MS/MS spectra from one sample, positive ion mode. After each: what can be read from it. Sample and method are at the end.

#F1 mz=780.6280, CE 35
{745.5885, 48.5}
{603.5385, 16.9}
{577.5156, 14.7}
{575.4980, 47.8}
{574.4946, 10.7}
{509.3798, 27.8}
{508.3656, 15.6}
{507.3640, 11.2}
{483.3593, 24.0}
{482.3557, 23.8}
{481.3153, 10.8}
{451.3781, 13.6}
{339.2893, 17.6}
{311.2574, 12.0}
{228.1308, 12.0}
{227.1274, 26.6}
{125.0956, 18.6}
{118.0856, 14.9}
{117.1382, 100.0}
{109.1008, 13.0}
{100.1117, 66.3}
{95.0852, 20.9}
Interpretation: Mass differences fit H2O + NH3 to 745.5885. Low-mass fragments fit 125.0956 C8H13O+, 118.0856 C5H12NO2+, 117.1382 C6H17N2+, 109.1008 C8H13+, 100.1117 C6H14N+, 95.0852 C7H11+. Observed at 7.9 min.

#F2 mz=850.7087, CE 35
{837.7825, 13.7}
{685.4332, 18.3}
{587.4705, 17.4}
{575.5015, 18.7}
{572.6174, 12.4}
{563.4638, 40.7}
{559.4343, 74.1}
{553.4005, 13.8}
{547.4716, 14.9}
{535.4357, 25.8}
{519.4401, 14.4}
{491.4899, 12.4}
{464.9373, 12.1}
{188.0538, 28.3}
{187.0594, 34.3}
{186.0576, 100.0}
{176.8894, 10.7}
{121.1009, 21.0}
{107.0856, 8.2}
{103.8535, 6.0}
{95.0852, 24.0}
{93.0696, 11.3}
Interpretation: Low-mass fragments fit 121.1009 C9H13+, 107.0856 C8H11+, 95.0852 C7H11+, 93.0696 C7H9+. Observed at 7.9 min.

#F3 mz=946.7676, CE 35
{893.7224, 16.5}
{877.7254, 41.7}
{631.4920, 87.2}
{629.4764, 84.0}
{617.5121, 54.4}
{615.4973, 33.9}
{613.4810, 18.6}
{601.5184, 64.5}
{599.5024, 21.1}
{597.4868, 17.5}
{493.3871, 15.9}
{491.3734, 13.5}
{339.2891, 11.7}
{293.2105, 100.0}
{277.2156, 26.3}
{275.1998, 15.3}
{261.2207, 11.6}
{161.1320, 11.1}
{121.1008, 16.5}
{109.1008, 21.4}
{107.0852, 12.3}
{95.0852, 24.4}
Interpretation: Best ion formula, uncertain: C57H104NO9+. Observed at 7.9 min.
Fragment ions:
  m/z 893.7224 C57H97O7+ (2 H2O + NH3 lost)
  m/z 631.4920 C39H67O6+
  m/z 629.4764 C39H65O6+
  m/z 617.5121 C39H69O5+
  m/z 615.4973 C39H67O5+
  m/z 613.4810 C39H65O5+
  m/z 601.5184 C39H69O4+
  m/z 599.5024 C39H67O4+
  m/z 597.4868 C39H65O4+
  m/z 493.3871 C30H53O5+
  m/z 339.2891 C21H39O3+
  m/z 293.2105 C18H29O3+
  m/z 277.2156 C18H29O2+
  m/z 275.1998 C18H27O2+
  m/z 261.2207 C18H29O+
  m/z 161.1320 C12H17+
  m/z 121.1008 C9H13+
  m/z 109.1008 C8H13+
  m/z 107.0852 C8H11+
  m/z 95.0852 C7H11+

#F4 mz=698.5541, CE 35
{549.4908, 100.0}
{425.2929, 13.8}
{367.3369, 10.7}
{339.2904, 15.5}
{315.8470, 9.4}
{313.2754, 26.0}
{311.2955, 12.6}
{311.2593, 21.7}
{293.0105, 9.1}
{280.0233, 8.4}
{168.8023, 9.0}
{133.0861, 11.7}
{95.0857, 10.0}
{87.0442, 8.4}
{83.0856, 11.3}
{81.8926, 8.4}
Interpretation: Best ion formula, uncertain: C40H76NO8+. Observed at 7.9 min.
Fragment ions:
  m/z 549.4908 C38H63NO+•
  m/z 339.2904 C24H37N+•
  m/z 313.2754 C22H35N+•
  m/z 311.2593 C22H33N+•
  m/z 95.0857 C7H11+
  m/z 87.0442 C4H7O2+
  m/z 83.0856 C6H11+

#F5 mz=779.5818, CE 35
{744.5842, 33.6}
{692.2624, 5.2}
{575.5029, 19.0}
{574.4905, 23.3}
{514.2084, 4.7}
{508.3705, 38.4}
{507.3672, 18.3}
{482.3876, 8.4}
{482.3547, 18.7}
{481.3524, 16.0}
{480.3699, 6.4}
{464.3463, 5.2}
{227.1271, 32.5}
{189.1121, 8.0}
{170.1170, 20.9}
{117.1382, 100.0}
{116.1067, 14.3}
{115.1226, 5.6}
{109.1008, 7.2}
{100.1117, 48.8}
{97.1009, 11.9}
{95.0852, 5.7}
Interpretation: Low-mass fragments fit 170.1170 C9H16NO2+, 117.1382 C6H17N2+, 116.1067 C6H14NO+, 115.1226 C6H15N2+, 109.1008 C8H13+, 100.1117 C6H14N+, 97.1009 C7H13+, 95.0852 C7H11+. Observed at 7.9 min.

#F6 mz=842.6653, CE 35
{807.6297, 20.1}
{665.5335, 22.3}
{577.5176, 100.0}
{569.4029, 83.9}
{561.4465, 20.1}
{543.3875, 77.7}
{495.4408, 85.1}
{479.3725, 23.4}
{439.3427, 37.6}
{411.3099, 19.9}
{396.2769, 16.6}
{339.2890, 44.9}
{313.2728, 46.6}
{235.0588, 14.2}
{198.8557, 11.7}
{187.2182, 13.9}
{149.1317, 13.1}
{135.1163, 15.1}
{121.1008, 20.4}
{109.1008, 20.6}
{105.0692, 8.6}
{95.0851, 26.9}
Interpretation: Low-mass fragments fit 149.1317 C11H17+, 135.1163 C10H15+, 121.1008 C9H13+, 109.1008 C8H13+, 105.0692 C8H9+, 95.0851 C7H11+. Observed at 7.9 min.

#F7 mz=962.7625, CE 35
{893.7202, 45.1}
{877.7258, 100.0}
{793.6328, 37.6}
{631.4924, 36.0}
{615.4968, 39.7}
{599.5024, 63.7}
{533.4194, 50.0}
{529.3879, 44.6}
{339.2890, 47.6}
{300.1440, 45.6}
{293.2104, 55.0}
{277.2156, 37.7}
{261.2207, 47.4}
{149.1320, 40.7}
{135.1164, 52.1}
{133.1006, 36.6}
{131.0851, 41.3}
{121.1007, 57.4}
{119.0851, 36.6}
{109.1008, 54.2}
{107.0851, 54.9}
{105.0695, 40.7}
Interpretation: Low-mass fragments fit 149.1320 C11H17+, 135.1164 C10H15+, 133.1006 C10H13+, 131.0851 C10H11+, 121.1007 C9H13+, 119.0851 C9H11+, 109.1008 C8H13+, 107.0851 C8H11+, 105.0695 C8H9+. Observed at 7.9 min.

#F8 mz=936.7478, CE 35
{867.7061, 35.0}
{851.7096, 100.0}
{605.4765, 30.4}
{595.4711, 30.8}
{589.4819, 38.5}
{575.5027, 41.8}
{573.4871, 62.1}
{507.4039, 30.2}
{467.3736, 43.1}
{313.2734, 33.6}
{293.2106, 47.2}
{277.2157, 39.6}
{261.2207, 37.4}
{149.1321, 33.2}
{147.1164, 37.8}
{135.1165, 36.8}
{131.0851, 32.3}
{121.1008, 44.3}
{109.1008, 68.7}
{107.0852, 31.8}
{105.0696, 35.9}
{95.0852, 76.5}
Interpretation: Low-mass fragments fit 149.1321 C11H17+, 147.1164 C11H15+, 135.1165 C10H15+, 131.0851 C10H11+, 121.1008 C9H13+, 109.1008 C8H13+, 107.0852 C8H11+, 105.0696 C8H9+, 95.0852 C7H11+. Observed at 7.9 min.

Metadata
Mass spectrometer: Obitrap ID-X Tribrid
Study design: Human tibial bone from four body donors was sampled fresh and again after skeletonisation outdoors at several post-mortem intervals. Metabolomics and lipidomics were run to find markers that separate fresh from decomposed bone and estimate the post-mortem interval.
Method: reversed-phase C18, positive ESI, lipidomics
Run type: pooled QC
Run details: material: Bone
Project: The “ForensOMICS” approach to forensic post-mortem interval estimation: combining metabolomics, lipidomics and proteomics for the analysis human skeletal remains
